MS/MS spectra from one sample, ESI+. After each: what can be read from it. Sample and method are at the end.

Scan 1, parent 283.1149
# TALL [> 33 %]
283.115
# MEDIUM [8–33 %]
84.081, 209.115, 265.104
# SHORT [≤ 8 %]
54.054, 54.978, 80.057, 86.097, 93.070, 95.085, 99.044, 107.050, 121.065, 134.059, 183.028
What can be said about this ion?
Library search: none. No confident formula. Neutral losses: H2O to 265.104, C2H2O3 to 209.115. By mass alone: 121.065 C8H9O+, 107.050 C7H7O+, 99.044 C5H7O2+, 95.085 C7H11+, 93.070 C7H9+, 86.097 C5H12N+, 84.081 C5H10N+. Retention 184 s.

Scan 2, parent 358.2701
# TALL [> 33 %]
86.096 [C5H12N+], 199.180 [C11H23N2O+]
# MEDIUM [8–33 %]
227.176 [C12H23N2O2+], 270.206 [C15H28NO3+ (C3H8N2O lost)]
# SHORT [≤ 8 %]
65.086, 70.065, 72.081 [C4H10N+], 84.081 [C5H10N+], 90.957, 96.044, 114.858, 130.950, 164.107 [C10H14NO+], 200.127, 203.117, 323.198
Identity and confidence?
Ion C18H36N3O4+, likely [M+H]+ of C18H35N3O4; structure open. (p = 0.95). Retention 184 s.
Candidates for C18H35N3O4 [M+H]+, with the chance of each: Leu-leu-leu, CC(C)CC(N)C(=O)NC(CC(C)C)C(=O)NC(CC(C)C)C(=O)O: 0.15; Ile-Ile-Ile, CCC(C)C(N)C(=O)NC(C(=O)NC(C(=O)O)C(C)CC)C(C)CC: 0.04; none of these: 0.81

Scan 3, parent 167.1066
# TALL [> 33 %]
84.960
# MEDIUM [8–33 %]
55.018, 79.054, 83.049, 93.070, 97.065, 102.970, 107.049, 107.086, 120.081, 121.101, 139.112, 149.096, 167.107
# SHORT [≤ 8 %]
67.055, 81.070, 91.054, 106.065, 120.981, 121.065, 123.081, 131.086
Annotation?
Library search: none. No confident formula. Neutral losses: H2O to 149.096, CO to 139.112, CH2O2 to 121.101, C2H4O2 to 107.086. By mass alone: 149.096 C10H13O+, 139.112 C9H15O+, 121.101 C9H13+, 120.081 C8H10N+, 107.086 C8H11+, 107.049 C7H7O+, 97.065 C6H9O+, 93.070 C7H9+, 83.049 C5H7O+, 79.054 C6H7+, 55.018 C3H3O+. Retention 185 s.

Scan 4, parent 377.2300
# TALL [> 33 %]
86.096 [C5H12N+], 164.107 [C10H14NO+], 200.128 [C10H18NO3+], 323.196 [C17H27N2O4+ (3 H2O lost)]
# MEDIUM [8–33 %]
70.065 [C4H8N+], 96.044 [C5H6NO+], 166.123 [C10H16NO+], 185.165 [C10H21N2O+], 210.112, 324.202 [C14H30NO7+ (C3H3N lost)]
# SHORT [≤ 8 %]
72.081 [C4H10N+], 84.080 [C5H10N+], 110.071, 114.055 [C5H8NO2+], 120.081 [C8H10N+], 182.117 [C10H16NO2+], 194.143, 213.160 [C11H21N2O2+], 277.191 [C16H25N2O2+], 295.201 [C16H27N2O3+ (CH6O4 lost)], 297.292, 359.219 [C17H31N2O6+ (H2O lost)]
What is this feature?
Ion C17H33N2O7+, likely [M+H]+ of C17H32N2O7; structure open. (p = 0.87). Retention 186 s.

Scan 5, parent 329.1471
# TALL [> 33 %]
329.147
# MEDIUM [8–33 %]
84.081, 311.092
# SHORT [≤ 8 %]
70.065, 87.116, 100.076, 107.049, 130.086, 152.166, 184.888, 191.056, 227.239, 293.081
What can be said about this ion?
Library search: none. No confident formula. By mass alone: 130.086 C6H12NO2+, 107.049 C7H7O+, 100.076 C5H10NO+, 84.081 C5H10N+, 70.065 C4H8N+. Retention 187 s.

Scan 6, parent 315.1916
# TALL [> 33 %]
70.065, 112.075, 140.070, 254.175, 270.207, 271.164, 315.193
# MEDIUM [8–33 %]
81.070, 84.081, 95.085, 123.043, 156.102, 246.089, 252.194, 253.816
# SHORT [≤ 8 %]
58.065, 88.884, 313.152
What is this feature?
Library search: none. No confident formula. By mass alone: 156.102 C8H14NO2+, 95.085 C7H11+, 84.081 C5H10N+, 81.070 C6H9+, 70.065 C4H8N+, 58.065 C3H8N+. Retention 187 s.

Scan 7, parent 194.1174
# TALL [> 33 %]
135.044 [C8H7O2+ (C3H9N lost)], 194.117 [C11H16NO2+ precursor]
# MEDIUM [8–33 %]
58.066 [C3H8N+]
# SHORT [≤ 8 %]
79.054, 81.070, 95.085, 105.070, 107.049 [C7H7O+ (C4H9NO lost)], 107.085, 133.101, 135.117, 136.047, 147.117, 153.055, 175.112
What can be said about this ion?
Tentatively (4-carboxyphenyl)methyl-trimethylazanium, C[N+](C)(C)Cc1ccc(C(=O)O)cc1 or a related isomer (C11H16NO2, [M]+). (p = 0.52). Retention 187 s.
Candidates for C11H16NO2 [M]+, with the chance of each: (4-carboxyphenyl)methyl-trimethylazanium, C[N+](C)(C)Cc1ccc(C(=O)O)cc1: 0.49; (3-carboxyphenyl)methyl-trimethylazanium, C[N+](C)(C)Cc1cccc(C(=O)O)c1: 0.06; none of these: 0.45

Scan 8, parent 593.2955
# TALL [> 33 %]
164.070 [C9H10NO2+], 166.086 [C9H12NO2+], 311.138 [C18H19N2O3+], 452.217 [C25H30N3O5+]
# MEDIUM [8–33 %]
140.070 [C7H10NO2+], 148.075 [C9H10NO+], 287.137 [C13H21NO6+•], 307.165 [C16H23N2O4+], 312.146 [C18H20N2O3+•], 313.154 [C18H21N2O3+], 453.221
# SHORT [≤ 8 %]
84.996, 92.987, 97.861, 135.874, 261.123 [C14H17N2O3+], 333.050, 562.362
Annotation?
Ion C32H41N4O7+, likely [M+H]+ of C32H40N4O7; structure open. Likely class: Tetrapyrroles and derivatives. (p = 0.88). Retention 190 s.

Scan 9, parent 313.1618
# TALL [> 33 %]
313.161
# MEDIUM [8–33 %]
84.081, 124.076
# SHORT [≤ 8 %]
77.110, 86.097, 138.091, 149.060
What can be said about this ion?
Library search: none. No confident formula. By mass alone: 138.091 C8H12NO+, 124.076 C7H10NO+, 86.097 C5H12N+, 84.081 C5H10N+. Retention 190 s.

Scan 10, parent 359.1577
# TALL [> 33 %]
86.096 [C5H12N+], 204.063 [C9H11NNaO3+], 359.157 [C17H24N2NaO5+ precursor]
# MEDIUM [8–33 %]
164.107 [C10H14NO+], 199.181, 200.129 [C10H18NO3+], 206.043 [C8H9NNaO4+], 323.196
# SHORT [≤ 8 %]
67.924, 68.979, 70.065 [C4H8N+], 71.087, 81.034 [C5H5O+], 81.070 [C6H9+], 166.122 [C10H16NO+], 221.065, 227.175, 266.240, 327.129
Identity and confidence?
Ion C17H24N2NaO5+, likely [M+Na]+ of C17H24N2O5; structure open. This scan alone may not settle the call. (p = 0.73). Retention 191 s.

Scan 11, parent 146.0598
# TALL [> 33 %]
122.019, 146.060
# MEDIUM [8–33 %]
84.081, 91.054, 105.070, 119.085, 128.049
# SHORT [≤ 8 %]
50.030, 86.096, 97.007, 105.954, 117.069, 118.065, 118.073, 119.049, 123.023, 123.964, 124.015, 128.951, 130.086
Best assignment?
Composition C9H8NO+; not identified further. Retention 191 s.

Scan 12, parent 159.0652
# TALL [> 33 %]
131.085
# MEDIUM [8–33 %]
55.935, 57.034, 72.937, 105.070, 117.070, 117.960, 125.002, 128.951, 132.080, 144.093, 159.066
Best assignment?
Ion formula probably C7H11O4+. This scan alone may not settle the call. Retention 194 s.

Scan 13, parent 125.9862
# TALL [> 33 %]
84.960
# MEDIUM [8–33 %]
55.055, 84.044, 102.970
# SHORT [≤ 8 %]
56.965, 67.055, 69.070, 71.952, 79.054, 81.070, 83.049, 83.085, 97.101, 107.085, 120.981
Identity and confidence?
Reads as calcium adduct ion (CaC3H4NO2+). (p = 0.65). Retention 194 s.

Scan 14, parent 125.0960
# TALL [> 33 %]
55.055 [C4H7+ (C4H6O lost)], 84.960, 125.096 [C8H13O+ precursor]
# MEDIUM [8–33 %]
55.018 [C3H3O+ (C5H10 lost)], 67.054 [C5H7+ (C3H6O lost)], 69.070 [C5H9+ (C3H4O lost)], 71.952, 79.054 [C6H7+ (C2H6O lost)], 81.070 [C6H9+ (C2H4O lost)], 83.049 [C5H7O+ (C3H6 lost)], 84.044, 97.101 [C7H13+ (CO lost)], 102.970, 107.085 [C8H11+ (H2O lost)]
# SHORT [≤ 8 %]
56.965, 69.034 [C4H5O+ (C4H8 lost)], 83.086 [C6H11+ (C2H2O lost)], 120.981
Identity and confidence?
Ion C8H13O+, likely [M+H]+ of C8H12O; structure open. (p = 0.75). Retention 195 s.
Candidates for C8H12O [M+H]+, with the chance of each: 3,5-Dimethyl-2-cyclohexen-1-one, CC1=CC(=O)CC(C)C1: 0.04; 3,4-dimethylcyclohex-2-en-1-one, CC1=CC(=O)CCC1C: 0.04; 2,5-dimethylcyclohex-2-en-1-one, CC1=CCC(C)CC1=O: 0.04; none of these: 0.88

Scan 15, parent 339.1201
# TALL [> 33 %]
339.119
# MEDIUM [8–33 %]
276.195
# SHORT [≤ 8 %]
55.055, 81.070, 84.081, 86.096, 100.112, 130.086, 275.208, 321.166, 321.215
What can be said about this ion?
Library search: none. No confident formula. By mass alone: 100.112 C6H14N+, 86.096 C5H12N+, 84.081 C5H10N+, 81.070 C6H9+, 55.055 C4H7+. Retention 196 s.

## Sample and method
Sample origin: Mus musculus
Mass spectrometer: Q Exactive
Study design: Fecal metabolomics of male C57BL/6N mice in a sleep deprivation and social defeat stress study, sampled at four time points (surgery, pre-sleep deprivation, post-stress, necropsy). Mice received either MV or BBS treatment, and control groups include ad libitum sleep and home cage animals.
Treatment: BBS (control)
Latitude and longitude as deposited: 42.06 N, 87.67 W
Method: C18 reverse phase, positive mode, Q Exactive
Extract: methanol-water (1:1)
Sleep: sleep deprivation
Material: stool
Strain: C57BL/6N
Time: post stress
Dataset: ONR Primary - Stool
